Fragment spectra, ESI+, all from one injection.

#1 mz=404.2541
- 20-100%: 245.1651 [C15H21N2O+], 217.1702 [C14H21N2+], 134.0965 [C9H12N+]
- 0-20%: 132.0809 [C9H10N+], 273.1600 [C16H21N2O2+], 257.1862 [C13H25N2O3+], 120.0809 [C8H10N+], 246.1688, 189.1025 [C11H13N2O+], 218.1739, 188.1435 [C13H18N+], 201.1235 [C9H17N2O3+], 359.0887, 274.1638
Result: Likely formula C22H33N3O4 ([M+H]+, ion C22H34N3O4+). Class: Carboxylic acids and derivatives. Estimated probability 0.88. RT = 4.5 min

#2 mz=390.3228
- 20-100%: 390.3233 [precursor], 331.2749 [C21H35N2O+ (CH5N3 lost)], 373.2969 [C22H37N4O+ (NH3 lost)]
- 0-20%: 225.1895, 332.2780, 227.0850, 149.0236, 374.2997, 192.1133 [C10H14N3O+], 245.0954, 348.3018, 199.0903, 331.2954, 130.0653, 114.0551, 115.0757, 123.0806, 169.0856
Result: Ion formula probably C22H40N5O+. Estimated probability 0.79. RT = 4.6 min

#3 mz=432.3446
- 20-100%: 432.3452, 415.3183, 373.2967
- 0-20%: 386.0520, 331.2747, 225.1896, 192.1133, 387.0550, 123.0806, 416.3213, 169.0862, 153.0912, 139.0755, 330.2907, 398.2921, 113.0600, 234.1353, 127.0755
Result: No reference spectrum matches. Formula: undetermined. Neutral losses: NH3 to 415.3183. By mass alone: 127.0755 C7H11O2+, 123.0806 C8H11O+, 113.0600 C6H9O2+. RT = 4.6 min

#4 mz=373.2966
- 20-100%: 373.2967 [precursor], 192.1134 [C10H14N3O+], 331.2748 [C21H35N2O+ (CH2N2 lost)]
- 0-20%: 330.2907 [C21H36N3+ (HNCO lost)], 148.0606, 130.0500, 225.1896, 198.1489, 102.0551, 332.2779, 169.0860, 332.9810, 331.9942, 123.0806 [C8H11O+], 164.0819 [C8H10N3O+], 109.0648 [C7H9O+], 111.0805 [C7H11O+], 179.1069
Result: Ion formula probably C22H37N4O+. This ion alone may not settle the call. Estimated probability 0.77. RT = 4.6 min

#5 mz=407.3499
- 20-100%: 407.3498 [precursor], 331.2747, 390.3231 [C22H40N5O+ (NH3 lost)]
- 0-20%: 113.0598, 348.3007 [C21H38N3O+ (CH5N3 lost)], 109.0649 [C7H9O+], 101.0599, 115.0755, 123.0806 [C8H11O+], 373.2962, 225.1896, 131.0705, 111.0806 [C7H11O+], 111.0441, 169.0862, 121.1013 [C9H13+], 109.1013 [C8H13+], 332.2787
Result: Ion formula probably C22H43N6O+. This ion alone may not settle the call. Estimated probability 0.70. RT = 4.6 min

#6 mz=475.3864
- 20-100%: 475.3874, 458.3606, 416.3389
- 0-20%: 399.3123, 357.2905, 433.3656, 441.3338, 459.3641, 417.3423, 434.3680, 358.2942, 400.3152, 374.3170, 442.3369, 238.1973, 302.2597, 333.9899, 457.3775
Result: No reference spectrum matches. Formula candidates: C24H51N4O5+, score 0.16; C27H52N2NaO3+, score 0.15. Neutral losses: NH3 to 458.3606. RT = 4.9 min

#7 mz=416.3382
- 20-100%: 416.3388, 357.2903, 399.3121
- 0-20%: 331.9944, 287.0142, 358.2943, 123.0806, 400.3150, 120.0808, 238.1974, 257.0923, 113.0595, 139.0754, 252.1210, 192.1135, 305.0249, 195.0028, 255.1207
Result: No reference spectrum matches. Formula: undetermined. Neutral losses: NH3 to 399.3121. By mass alone: 123.0806 C8H11O+, 120.0808 C8H10N+, 113.0595 C6H9O2+. RT = 4.9 min

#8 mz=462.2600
- 20-100%: 120.0809 [C8H10N+], 303.1706 [C17H23N2O3+], 259.1808 [C16H23N2O+], 112.1122 [C7H14N+], 190.0864 [C11H12NO2+]
- 0-20%: 304.1743, 156.1021 [C8H14NO2+], 287.1759 [C17H23N2O2+], 146.0966 [C10H12N+], 331.1659 [C18H23N2O4+], 260.1844, 121.0842, 271.2021 [C14H27N2O3+], 218.0818, 275.1757, 188.1435, 144.0809, 231.1855
Result: Likely formula C24H35N3O6 ([M+H]+, ion C24H36N3O6+). Class: Carboxylic acids and derivatives. Estimated probability 0.87. RT = 5.0 min

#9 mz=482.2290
- 20-100%: 120.0809 [C8H10N+], 337.1550 [C20H21N2O3+], 293.1652 [C19H21N2O+], 146.0966 [C10H12N+]
- 0-20%: 190.0865 [C11H12NO2+], 291.1706 [C16H23N2O3+], 338.1583, 121.0843, 222.1279, 294.1685, 144.0810, 321.1608
Result: Likely formula C26H31N3O6 ([M+H]+, ion C26H32N3O6+). Estimated probability 0.87. RT = 5.0 min

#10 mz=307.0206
- 20-100%: 307.0207 [precursor], 219.9886 [C10H6NOS2+ (C3H5NO2 lost)], 261.0152 [C12H9N2OS2+ (CH2O2 lost)]
- 0-20%: 203.0273 [C10H7N2OS+], 229.0431 [C12H9N2OS+ (CH2O2S lost)], 263.0308 [C12H11N2OS2+ (CO2 lost)], 220.9922, 262.0187
Result: Tentatively O=C(O)C1CSC(c2csc(-c3ccccc3O)n2)=N1 (C13H10N2O3S2, [M+H]+). Estimated probability 0.54. RT = 5.1 min.
Chance of each structure for C13H10N2O3S2 [M+H]+: O=C(O)C1CSC(c2csc(-c3ccccc3O)n2)=N1: 54% | C=COc1ccc2nc(C3=NC(C(=O)O)CS3)sc2c1: 6% | O=C(O)C1CSC(C=Cc2nc3ccc(O)cc3s2)=N1: 3% | none of these: 37%

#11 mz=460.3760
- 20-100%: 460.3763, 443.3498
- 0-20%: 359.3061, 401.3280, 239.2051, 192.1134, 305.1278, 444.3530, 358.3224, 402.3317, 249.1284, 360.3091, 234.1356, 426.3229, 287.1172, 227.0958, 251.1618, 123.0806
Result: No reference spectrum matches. Formula candidates: C24H50N3O5+, score 0.31. Neutral losses: NH3 to 443.3498. By mass alone: 123.0806 C8H11O+. RT = 5.3 min

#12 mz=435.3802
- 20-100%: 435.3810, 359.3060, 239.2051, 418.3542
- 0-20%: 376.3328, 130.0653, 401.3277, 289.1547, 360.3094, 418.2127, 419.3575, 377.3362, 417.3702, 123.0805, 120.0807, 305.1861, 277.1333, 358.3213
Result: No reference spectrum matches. Formula: undetermined. Neutral losses: NH3 to 418.3542. By mass alone: 130.0653 C9H8N+, 123.0805 C8H11O+. RT = 5.3 min

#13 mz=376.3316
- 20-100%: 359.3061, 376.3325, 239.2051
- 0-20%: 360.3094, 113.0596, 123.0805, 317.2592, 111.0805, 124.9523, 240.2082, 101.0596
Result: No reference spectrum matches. Formula candidates: C23H42N3O+, score 0.87. If right, neutral C23H41N3O, [M+H]+. Neutral losses: NH3 to 359.3061. RT = 5.3 min

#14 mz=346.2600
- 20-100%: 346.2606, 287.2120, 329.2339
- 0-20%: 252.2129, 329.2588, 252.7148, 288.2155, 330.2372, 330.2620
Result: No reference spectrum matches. Formula: undetermined. Neutral losses: NH3 to 329.2339. RT = 5.4 min

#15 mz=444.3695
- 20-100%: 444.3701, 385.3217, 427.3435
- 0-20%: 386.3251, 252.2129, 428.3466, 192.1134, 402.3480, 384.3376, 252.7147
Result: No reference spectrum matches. Formula: undetermined. Neutral losses: NH3 to 427.3435. RT = 5.4 min

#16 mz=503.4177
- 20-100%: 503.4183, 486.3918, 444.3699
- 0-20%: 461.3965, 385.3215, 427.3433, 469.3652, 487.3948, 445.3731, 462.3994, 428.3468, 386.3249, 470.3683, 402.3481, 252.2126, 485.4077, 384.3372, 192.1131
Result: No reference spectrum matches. Formula candidates: C26H55N4O5+, score 0.89. If right, neutral C26H54N4O5, [M+H]+. Under C26H55N4O5+: assigned ions: 486.3918 C26H52N3O5+, 461.3965 C25H53N2O5+, 444.3699 C25H50NO5+, 385.3215 C25H41N2O+. Neutral losses: NH3 to 486.3918. RT = 5.4 min

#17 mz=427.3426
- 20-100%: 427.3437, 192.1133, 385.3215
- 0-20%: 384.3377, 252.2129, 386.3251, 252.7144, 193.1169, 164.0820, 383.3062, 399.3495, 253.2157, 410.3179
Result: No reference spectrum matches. Formula candidates: C26H43N4O+, score 0.86. If right, neutral C26H42N4O, [M+H]+. Under C26H43N4O+: fragment formulas: 385.3215 C25H41N2O+, 384.3377 C25H42N3+, 383.3062 C25H39N2O+, 192.1133 C10H14N3O+, 164.0820 C8H10N3O+. Neutral losses: HNCO to 384.3377. RT = 5.4 min

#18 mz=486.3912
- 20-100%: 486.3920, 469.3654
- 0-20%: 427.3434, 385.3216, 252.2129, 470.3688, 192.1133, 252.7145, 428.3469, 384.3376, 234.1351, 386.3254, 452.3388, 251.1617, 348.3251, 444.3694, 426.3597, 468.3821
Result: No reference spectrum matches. Formula candidates: C26H52N3O5+, score 0.87. If right, neutral C26H51N3O5, [M+H]+. Under C26H52N3O5+: fragment formulas: 469.3654 C26H49N2O5+, 427.3434 C25H47O5+, 385.3216 C25H41N2O+, 384.3376 C25H42N3+, 348.3251 C23H42NO+, 192.1133 C10H14N3O+. Neutral losses: NH3 to 469.3654. RT = 5.4 min

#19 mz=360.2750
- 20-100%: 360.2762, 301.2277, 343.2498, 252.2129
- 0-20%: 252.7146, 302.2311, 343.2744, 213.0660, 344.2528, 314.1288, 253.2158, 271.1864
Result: Ion formula probably C19H38NO5+. This ion alone may not settle the call. RT = 5.4 min

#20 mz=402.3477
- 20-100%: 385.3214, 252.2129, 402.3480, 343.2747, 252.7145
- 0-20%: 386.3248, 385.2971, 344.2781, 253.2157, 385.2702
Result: Ion formula probably C25H44N3O+. RT = 5.4 min

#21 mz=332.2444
- 20-100%: 332.2449 [precursor], 273.1964 [C17H25N2O+ (CH5N3 lost)], 315.2183 [C18H27N4O+ (NH3 lost)]
- 0-20%: 315.2434, 274.1998, 245.2016 [C16H25N2+ (C2H5N3O lost)], 252.2127, 316.2218, 123.0806, 316.2468, 271.1866, 113.0595, 115.0754
Result: Ion formula probably C18H30N5O+. Estimated probability 0.51. RT = 5.4 min

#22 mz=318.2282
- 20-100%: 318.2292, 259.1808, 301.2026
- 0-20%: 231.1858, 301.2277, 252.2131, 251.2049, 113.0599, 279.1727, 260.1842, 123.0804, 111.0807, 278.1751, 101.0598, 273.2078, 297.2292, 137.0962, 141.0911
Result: Ion formula probably C16H32NO5+. This scan alone may not settle the call. RT = 5.5 min

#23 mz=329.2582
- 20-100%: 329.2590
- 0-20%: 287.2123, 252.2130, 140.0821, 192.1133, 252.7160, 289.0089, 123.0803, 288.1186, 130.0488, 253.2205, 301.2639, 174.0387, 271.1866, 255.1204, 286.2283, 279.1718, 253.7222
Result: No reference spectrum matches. Formula: undetermined. Neutral losses: CO to 301.2639, C3H6 to 287.2123. By mass alone: 123.0803 C8H11O+. RT = 5.5 min

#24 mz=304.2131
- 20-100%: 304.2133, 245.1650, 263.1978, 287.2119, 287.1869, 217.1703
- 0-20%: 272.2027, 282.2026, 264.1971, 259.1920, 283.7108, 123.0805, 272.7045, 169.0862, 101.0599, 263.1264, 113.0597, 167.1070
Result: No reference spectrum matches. Formula: undetermined. Neutral losses: NH3 to 287.1869, CH3NO to 259.1920. By mass alone: 113.0597 C6H9O2+, 101.0599 C5H9O2+. RT = 5.5 min

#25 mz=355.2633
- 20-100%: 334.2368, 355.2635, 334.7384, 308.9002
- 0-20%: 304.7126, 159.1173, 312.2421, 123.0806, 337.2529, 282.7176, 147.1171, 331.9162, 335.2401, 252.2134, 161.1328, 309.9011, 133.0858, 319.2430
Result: Ion formula probably C24H35O2+. Some main peaks are unassigned, so the spectrum may be mixed. RT = 5.5 min

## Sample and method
Species: Pseudomonas sp. GV101
Mass spectrometer: Q Exactive
Run details: strain: Pseudomonas sp. GV101; material: culture supernatant; extract: methanol-water (1:1); method: C18 reverse phase, positive mode, Q Exactive; medium: R2A
Study: Populus trees 153 microbial isolates
Keywords: Populus tree, Plant-microbiome
MassIVE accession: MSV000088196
